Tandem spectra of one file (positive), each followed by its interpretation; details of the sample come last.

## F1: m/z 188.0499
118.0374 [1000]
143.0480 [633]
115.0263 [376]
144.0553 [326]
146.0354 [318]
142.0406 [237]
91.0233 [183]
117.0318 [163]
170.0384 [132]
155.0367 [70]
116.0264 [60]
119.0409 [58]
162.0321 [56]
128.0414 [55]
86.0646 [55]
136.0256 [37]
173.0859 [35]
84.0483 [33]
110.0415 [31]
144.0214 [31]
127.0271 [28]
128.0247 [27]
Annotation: Mass differences fit H2O to 170.0384. No formula scored well. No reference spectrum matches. Elutes at 0.6 min.

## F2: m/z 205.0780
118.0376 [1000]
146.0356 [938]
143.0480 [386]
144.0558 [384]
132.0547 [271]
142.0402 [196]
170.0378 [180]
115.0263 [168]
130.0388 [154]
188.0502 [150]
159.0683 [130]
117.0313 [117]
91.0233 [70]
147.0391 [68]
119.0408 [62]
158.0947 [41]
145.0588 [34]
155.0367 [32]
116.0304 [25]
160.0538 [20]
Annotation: Mass differences fit NH3 to 188.0502. No formula scored well. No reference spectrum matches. Elutes at 0.7 min.

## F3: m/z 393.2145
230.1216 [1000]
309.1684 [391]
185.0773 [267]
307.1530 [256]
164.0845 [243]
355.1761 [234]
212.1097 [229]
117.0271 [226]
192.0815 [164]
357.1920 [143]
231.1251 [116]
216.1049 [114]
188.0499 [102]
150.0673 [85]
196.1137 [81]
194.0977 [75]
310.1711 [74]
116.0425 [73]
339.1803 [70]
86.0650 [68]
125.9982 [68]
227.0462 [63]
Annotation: Mass differences fit 2 H2O to 357.1920. No formula scored well. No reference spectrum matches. Elutes at 0.8 min.

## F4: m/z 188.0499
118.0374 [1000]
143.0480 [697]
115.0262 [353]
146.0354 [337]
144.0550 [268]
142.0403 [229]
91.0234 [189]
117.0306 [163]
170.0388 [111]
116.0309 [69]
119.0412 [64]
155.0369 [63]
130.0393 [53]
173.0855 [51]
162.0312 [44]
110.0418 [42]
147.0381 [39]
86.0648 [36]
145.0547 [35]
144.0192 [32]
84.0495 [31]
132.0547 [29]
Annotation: Mass differences fit H2O to 170.0388. No formula scored well. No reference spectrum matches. Elutes at 0.6 min.

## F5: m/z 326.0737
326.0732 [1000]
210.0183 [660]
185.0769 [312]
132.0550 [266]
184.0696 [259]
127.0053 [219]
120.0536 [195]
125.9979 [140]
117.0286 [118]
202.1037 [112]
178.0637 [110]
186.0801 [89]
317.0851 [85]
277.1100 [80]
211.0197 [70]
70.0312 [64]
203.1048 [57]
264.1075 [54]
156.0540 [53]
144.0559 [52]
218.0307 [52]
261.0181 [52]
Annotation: Fragments with one fitting formula: 132.0550 C7H6N3+. Candidate ion formulas, none certain: C9H17N3O8P+, score 0.14. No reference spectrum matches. Elutes at 1.1 min.

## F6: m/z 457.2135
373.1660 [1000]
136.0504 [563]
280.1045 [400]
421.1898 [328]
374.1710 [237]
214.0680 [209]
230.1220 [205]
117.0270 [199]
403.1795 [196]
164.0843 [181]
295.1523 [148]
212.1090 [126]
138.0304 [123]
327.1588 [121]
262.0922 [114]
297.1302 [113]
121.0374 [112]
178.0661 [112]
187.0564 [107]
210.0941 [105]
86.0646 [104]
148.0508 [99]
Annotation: Mass differences fit 2 H2O to 421.1898, 3 H2O to 403.1795. No formula scored well. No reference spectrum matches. Elutes at 1.3 min.

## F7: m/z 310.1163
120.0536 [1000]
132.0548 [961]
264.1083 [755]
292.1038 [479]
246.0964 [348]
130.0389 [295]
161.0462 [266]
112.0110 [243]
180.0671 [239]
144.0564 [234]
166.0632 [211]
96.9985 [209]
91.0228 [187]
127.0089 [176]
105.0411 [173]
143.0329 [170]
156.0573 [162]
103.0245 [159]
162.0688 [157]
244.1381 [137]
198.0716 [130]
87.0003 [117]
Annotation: Mass differences fit H2O to 292.1038. Fragments with one fitting formula: 132.0548 C7H6N3+. Candidate ion formulas, none certain: C12H16N5O5+, score 0.14. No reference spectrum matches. Elutes at 0.6 min.

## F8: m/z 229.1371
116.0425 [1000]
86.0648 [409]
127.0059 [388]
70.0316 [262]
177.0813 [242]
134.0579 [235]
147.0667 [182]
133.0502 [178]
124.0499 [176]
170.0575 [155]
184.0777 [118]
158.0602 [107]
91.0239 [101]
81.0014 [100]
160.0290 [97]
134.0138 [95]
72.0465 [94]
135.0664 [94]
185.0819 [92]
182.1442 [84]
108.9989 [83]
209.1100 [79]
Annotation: Mass differences fit C2H7N to 184.0777. No formula scored well. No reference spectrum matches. Elutes at 1.3 min.

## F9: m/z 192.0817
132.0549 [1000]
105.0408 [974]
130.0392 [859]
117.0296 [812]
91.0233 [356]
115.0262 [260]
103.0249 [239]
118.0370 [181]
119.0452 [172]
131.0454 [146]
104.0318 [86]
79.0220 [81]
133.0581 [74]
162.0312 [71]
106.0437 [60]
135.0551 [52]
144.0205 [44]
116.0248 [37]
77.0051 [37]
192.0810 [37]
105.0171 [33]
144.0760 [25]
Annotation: No formula scored well. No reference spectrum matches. Elutes at 1.0 min.

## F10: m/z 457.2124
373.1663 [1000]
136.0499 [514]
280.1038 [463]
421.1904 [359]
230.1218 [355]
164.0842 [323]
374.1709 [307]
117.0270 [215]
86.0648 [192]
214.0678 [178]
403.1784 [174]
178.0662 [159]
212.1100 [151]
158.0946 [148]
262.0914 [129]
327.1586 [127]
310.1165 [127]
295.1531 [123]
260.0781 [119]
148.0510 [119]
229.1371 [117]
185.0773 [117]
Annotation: Mass differences fit 2 H2O to 421.1904, 3 H2O to 403.1784. No formula scored well. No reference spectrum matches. Elutes at 1.2 min.

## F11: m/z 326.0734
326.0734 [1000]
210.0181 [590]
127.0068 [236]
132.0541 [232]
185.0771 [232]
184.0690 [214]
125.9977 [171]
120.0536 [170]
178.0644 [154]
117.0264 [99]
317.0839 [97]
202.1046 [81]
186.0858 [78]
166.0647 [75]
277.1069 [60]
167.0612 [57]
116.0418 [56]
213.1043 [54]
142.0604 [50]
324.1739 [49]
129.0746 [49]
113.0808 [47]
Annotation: Fragments with one fitting formula: 142.0604 C5H8N3O2+. No formula scored well. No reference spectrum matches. Elutes at 1.1 min.

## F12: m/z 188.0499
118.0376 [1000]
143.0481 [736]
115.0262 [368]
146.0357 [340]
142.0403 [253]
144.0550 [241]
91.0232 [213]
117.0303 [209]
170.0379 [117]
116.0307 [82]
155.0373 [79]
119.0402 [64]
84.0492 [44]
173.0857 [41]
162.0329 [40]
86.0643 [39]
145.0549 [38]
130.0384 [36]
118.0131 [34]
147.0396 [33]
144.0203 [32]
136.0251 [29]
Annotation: Mass differences fit H2O to 170.0379. No formula scored well. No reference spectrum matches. Elutes at 0.6 min.

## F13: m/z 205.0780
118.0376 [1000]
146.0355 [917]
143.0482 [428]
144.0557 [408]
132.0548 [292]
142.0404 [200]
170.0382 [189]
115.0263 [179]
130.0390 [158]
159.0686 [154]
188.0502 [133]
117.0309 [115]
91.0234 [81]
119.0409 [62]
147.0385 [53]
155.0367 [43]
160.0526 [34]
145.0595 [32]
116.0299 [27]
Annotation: Mass differences fit NH3 to 188.0502. No formula scored well. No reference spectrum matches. Elutes at 0.8 min.

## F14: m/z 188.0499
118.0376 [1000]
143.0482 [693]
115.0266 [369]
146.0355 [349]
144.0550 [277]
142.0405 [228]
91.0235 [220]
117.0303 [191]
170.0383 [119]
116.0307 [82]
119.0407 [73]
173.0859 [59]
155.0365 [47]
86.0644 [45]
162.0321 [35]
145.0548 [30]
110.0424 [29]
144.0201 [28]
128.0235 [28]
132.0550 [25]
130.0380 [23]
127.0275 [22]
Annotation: Mass differences fit H2O to 170.0383. No formula scored well. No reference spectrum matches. Elutes at 0.6 min.

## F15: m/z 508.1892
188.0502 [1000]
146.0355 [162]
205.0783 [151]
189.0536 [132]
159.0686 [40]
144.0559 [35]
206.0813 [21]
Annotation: Candidate ion formulas, none certain: C25H31N3NaO5S+, score 0.10. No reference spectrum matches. Elutes at 0.9 min.

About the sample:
Source: Aspropaxillus giganteus
Instrument: impact HD
Study design: Wild mushroom fruiting bodies collected at a regional mushroom festival were profiled by untargeted LC-MS/MS to catalogue their metabolites. Samples are many different species with no treatment groups; blanks and QC runs are included.
This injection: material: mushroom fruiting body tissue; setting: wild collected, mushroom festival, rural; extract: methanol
Study: Mount Pisgah Mushrooms 2019 Samples
Keywords: Mushrooms, Mount Pisgah
MassIVE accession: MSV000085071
